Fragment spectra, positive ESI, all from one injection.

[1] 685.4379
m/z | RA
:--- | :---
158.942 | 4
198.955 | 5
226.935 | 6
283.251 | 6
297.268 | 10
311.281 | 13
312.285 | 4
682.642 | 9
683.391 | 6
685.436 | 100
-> Best ion formula, uncertain: C42H63NaO4P+. This ion alone may not settle the call. Retention time: 538 s.

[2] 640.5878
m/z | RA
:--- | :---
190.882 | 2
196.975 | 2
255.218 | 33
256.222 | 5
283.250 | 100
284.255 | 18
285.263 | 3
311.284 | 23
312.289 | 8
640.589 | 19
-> Best ion formula, uncertain: C39H78NO5+. Retention time: 540 s.

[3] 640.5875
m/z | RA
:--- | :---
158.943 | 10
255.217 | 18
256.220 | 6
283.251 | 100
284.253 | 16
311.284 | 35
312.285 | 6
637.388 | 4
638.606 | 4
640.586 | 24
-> Best ion formula, uncertain: C39H78NO5+. Retention time: 541 s.

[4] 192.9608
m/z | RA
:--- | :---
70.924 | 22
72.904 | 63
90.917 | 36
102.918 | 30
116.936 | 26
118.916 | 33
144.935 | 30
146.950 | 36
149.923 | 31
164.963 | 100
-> Reads as inorganic or metal-containing ion. Retention time: 567 s.

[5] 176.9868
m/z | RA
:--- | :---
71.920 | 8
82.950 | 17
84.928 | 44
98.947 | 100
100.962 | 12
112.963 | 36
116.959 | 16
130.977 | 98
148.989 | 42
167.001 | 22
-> Reads as inorganic or metal-containing ion. Retention time: 569 s.

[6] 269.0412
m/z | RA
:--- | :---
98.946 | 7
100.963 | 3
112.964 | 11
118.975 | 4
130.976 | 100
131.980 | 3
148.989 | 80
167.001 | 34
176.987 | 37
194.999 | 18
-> Reads as inorganic or metal-containing ion. Retention time: 569 s.

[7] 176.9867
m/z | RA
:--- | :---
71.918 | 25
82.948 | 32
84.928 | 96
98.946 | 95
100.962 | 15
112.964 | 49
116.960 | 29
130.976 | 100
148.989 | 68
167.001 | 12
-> Reads as inorganic or metal-containing ion. Retention time: 570 s.

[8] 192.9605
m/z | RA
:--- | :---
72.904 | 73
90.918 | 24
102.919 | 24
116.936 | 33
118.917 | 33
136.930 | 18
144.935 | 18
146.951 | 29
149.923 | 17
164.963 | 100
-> Reads as inorganic or metal-containing ion. Retention time: 570 s.

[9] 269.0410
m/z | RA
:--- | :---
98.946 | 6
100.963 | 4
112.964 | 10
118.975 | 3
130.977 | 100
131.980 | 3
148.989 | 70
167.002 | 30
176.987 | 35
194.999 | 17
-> Reads as inorganic or metal-containing ion. Retention time: 570 s.

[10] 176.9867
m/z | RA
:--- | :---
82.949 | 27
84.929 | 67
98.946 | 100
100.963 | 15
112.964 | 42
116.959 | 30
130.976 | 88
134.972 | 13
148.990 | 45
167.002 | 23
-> Reads as inorganic or metal-containing ion. Retention time: 572 s.

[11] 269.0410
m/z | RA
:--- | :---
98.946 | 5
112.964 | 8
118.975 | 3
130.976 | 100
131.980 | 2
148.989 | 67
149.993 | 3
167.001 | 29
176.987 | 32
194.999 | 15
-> Reads as inorganic or metal-containing ion. Retention time: 572 s.

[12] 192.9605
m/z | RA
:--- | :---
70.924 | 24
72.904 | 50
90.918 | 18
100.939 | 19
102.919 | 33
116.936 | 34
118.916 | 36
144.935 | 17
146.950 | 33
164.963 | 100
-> Reads as inorganic or metal-containing ion. Retention time: 572 s.

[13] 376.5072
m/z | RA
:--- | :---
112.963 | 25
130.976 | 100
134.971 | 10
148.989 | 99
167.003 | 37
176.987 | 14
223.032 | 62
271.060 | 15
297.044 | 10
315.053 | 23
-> Reads as inorganic or metal-containing ion. A better scan would help confirm this. Retention time: 573 s.

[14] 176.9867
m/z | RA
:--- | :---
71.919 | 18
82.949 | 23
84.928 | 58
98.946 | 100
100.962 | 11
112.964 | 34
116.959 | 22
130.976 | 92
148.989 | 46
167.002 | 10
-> Reads as inorganic or metal-containing ion. Retention time: 573 s.

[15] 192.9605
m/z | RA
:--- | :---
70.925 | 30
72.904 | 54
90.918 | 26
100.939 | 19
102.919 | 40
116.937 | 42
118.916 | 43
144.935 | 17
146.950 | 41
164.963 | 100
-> Reads as inorganic or metal-containing ion. Retention time: 574 s.

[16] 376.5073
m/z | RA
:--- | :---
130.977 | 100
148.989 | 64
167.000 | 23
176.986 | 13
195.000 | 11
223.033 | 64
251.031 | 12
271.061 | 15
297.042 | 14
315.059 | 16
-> Reads as inorganic or metal-containing ion. A better scan would help confirm this. Retention time: 574 s.

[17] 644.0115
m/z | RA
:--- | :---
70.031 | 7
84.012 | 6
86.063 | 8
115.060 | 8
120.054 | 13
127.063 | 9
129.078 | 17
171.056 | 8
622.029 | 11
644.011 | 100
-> Reads as inorganic or metal-containing ion. A better scan would help confirm this. Retention time: 575 s.

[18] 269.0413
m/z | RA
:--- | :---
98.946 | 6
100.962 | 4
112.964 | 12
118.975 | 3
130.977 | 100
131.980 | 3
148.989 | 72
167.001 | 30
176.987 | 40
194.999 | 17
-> Reads as inorganic or metal-containing ion. Retention time: 575 s.

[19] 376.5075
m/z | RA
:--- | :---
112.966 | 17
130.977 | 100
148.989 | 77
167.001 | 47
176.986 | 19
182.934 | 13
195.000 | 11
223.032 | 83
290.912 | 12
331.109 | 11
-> Reads as inorganic or metal-containing ion. A better scan would help confirm this. Retention time: 577 s.

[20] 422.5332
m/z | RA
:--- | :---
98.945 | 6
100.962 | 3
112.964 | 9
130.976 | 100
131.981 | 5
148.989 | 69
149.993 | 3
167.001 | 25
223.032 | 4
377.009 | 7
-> Reads as inorganic or metal-containing ion. Retention time: 577 s.

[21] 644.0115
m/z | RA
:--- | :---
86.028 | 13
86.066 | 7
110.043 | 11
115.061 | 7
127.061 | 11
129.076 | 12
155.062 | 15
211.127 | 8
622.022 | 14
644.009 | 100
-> Reads as inorganic or metal-containing ion. A better scan would help confirm this. Retention time: 578 s.

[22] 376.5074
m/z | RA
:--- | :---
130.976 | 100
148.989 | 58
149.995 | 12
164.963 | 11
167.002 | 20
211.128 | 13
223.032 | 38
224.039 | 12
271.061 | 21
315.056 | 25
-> Reads as inorganic or metal-containing ion. A better scan would help confirm this. Retention time: 579 s.

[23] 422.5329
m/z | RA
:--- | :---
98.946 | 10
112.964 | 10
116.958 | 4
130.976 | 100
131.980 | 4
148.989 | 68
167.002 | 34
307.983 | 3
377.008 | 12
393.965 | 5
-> Reads as inorganic or metal-containing ion. Retention time: 579 s.

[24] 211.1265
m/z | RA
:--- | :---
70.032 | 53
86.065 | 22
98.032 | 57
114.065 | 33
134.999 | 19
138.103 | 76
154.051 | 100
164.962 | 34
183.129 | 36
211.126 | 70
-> No annotation. Retention time: 579 s.

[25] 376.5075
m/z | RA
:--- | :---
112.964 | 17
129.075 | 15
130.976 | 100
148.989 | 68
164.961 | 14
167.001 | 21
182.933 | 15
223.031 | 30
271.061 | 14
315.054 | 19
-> Reads as inorganic or metal-containing ion. A better scan would help confirm this. Retention time: 582 s.

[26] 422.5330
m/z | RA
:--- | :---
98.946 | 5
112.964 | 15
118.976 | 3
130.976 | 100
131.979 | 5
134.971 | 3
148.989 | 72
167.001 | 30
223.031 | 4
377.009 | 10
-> Reads as inorganic or metal-containing ion. Retention time: 582 s.

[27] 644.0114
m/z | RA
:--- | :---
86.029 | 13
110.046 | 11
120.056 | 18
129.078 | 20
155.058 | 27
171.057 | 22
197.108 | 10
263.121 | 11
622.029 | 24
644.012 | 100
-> Reads as inorganic or metal-containing ion. A better scan would help confirm this. Retention time: 583 s.

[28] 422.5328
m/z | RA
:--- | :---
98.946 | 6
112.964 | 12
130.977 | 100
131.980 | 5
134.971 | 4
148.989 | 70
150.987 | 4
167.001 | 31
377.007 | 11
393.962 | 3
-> Reads as inorganic or metal-containing ion. Retention time: 584 s.

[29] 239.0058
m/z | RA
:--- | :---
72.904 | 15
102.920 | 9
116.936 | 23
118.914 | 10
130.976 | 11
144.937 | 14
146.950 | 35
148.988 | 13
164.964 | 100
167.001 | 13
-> Reads as inorganic or metal-containing ion. Retention time: 584 s.

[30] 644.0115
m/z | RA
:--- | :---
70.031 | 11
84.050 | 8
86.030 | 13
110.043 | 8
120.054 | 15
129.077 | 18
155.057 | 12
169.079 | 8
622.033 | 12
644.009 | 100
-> Reads as inorganic or metal-containing ion. A better scan would help confirm this. Retention time: 586 s.

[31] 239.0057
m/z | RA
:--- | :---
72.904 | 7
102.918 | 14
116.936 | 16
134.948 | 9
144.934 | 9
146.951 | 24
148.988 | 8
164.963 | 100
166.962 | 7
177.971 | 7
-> Reads as inorganic or metal-containing ion. Retention time: 587 s.

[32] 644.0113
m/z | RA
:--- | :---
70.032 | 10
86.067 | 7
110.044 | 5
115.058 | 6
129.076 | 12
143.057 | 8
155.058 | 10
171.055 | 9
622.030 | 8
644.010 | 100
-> Reads as inorganic or metal-containing ion. A better scan would help confirm this. Retention time: 588 s.

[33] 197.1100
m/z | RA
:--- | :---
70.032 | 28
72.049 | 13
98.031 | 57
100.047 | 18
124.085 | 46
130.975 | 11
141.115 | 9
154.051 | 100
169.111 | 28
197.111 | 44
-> Reads as inorganic or metal-containing ion. A better scan would help confirm this. Retention time: 588 s.

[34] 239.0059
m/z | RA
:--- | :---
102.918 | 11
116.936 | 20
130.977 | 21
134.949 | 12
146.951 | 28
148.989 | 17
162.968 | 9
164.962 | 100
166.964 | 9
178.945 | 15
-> Reads as inorganic or metal-containing ion. Retention time: 588 s.

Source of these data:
Organism or sample type: Micrococcus sp.
Instrument: impact HD
Setting: human skin isolate
Extract: SPE HLB, 100% MeOH elution
Material: culture extract of skin isolate
Medium: TSB
Title: Human Skin Microbiome Isolates
